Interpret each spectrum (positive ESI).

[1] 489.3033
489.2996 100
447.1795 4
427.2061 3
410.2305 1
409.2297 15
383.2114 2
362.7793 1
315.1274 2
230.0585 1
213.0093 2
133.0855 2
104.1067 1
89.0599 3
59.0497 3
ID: By mass alone: 89.0599 C4H9O2+, 59.0497 C3H7O+. Often a marker: 89.0599 (polyethylene glycol unit); isomers are possible. Observed at 1358 s.

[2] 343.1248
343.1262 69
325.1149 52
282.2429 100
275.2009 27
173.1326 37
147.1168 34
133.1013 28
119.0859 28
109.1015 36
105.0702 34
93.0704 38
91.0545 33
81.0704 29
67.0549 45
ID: Precursor loses H2O to 325.1149. By mass alone: 147.1168 C11H15+, 133.1013 C10H13+, 119.0859 C9H11+, 109.1015 C8H13+, 105.0702 C8H9+, 93.0704 C7H9+, 91.0545 C7H7+, 81.0704 C6H9+, 67.0549 C5H7+. Often a marker: 91.0545 (benzyl or tropylium); isomers are possible. Observed at 1358 s.

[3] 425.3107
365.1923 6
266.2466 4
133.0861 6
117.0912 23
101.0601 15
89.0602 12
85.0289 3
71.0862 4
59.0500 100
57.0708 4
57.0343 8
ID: [M+H]+ of C21H44O8, probably PPG (7), CC(O)COC(C)COC(C)COC(C)COC(C)COC(C)COC(C)CO. Observed at 1359 s.
Assigned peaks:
  133.0861: C6H13O3+
  117.0912: C6H13O2+
  101.0601: C5H9O2+
  89.0602: C4H9O2+
  59.0500: C3H7O+
  57.0343: C3H5O+
Candidates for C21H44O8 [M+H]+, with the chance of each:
  PPG (7), CC(O)COC(C)COC(C)COC(C)COC(C)COC(C)COC(C)CO, p=71%
  none of these, p=29%

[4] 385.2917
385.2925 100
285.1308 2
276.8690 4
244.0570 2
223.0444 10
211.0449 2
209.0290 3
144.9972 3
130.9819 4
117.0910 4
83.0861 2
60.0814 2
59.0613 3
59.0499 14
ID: The ion is C20H42NaO5+. This ion alone may not settle the call. Observed at 1359 s.

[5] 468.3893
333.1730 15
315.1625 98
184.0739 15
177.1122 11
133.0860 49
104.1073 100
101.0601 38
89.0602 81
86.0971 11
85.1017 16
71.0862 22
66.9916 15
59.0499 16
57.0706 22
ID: Ion formula probably C24H54NO7+. Likely class: Organooxygen compounds. Observed at 1359 s.
Assigned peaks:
  101.0601: C5H9O2+
  85.1017: C6H13+
  71.0862: C5H11+
  59.0499: C3H7O+
  57.0706: C4H9+

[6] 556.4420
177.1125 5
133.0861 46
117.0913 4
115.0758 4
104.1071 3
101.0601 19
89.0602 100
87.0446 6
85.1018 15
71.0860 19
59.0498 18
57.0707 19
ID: [M+NH4]+ of C28H58O9; probably Octaethylene glycol monododecyl ether, CCCCCCCCCCCCOCCOCCOCCOCCOCCOCCOCCOCCO or a near isomer. Likely class: Organooxygen compounds. Observed at 1360 s.
Assigned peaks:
  177.1125: C8H17O4+
  133.0861: C6H13O3+
  117.0913: C6H13O2+
  115.0758: C6H11O2+
  101.0601: C5H9O2+
  89.0602: C4H9O2+
  87.0446: C4H7O2+
  85.1018: C6H13+
  71.0860: C5H11+
  59.0498: C3H7O+
  57.0707: C4H9+
Candidates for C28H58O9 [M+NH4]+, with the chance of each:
  Octaethylene glycol monododecyl ether, CCCCCCCCCCCCOCCOCCOCCOCCOCCOCCOCCOCCO, p=73%
  none of these, p=27%

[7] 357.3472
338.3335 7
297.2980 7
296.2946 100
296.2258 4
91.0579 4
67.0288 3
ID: Ion formula probably C21H45N2O2+. Observed at 1361 s.

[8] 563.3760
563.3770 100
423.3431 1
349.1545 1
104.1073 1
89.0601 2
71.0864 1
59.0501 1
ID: [M+Na]+ of C27H56O10; best candidate, uncertain: PPG (9), CC(O)COC(C)COC(C)COC(C)COC(C)COC(C)COC(C)COC(C)COC(C)CO. Likely class: Organooxygen compounds. This ion alone may not settle the call. Observed at 1362 s.
Assigned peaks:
  563.3770: precursor
  89.0601: C4H9O2+
  71.0864: C5H11+
  59.0501: C3H7O+

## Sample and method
Organism: Bathymodiolus brooksi
Mass spectrometer: Q Exactive
Preparation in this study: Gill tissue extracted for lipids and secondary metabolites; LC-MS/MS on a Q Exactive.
Material: gill tissue
Project: Bathymodiolus comp
Repository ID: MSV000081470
